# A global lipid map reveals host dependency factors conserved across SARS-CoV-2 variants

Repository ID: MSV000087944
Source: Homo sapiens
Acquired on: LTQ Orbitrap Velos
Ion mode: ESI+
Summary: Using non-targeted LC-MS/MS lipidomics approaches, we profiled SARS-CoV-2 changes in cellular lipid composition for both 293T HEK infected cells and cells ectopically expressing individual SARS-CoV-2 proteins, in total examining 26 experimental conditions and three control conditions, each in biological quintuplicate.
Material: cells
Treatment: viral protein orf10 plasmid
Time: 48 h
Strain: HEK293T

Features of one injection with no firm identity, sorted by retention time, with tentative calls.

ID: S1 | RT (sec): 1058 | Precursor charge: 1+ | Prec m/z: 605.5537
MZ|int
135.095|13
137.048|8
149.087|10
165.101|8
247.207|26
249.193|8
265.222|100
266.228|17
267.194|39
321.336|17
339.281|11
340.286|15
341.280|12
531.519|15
Composition C39H73O4+; not identified further. This scan alone may not settle the call. Much of the strong signal is not assigned to this ion.

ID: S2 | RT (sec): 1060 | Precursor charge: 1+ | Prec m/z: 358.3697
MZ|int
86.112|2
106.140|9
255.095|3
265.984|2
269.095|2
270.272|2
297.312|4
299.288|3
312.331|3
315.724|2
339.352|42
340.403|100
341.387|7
Tentative composition C22H48NO2+. This scan alone may not settle the call.

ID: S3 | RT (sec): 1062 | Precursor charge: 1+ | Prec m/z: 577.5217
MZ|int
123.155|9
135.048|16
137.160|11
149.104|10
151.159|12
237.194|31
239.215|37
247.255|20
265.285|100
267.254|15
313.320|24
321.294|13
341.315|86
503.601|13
Composition C37H69O4+; not identified further. This scan alone may not settle the call. Much of the strong signal is not assigned to this ion.
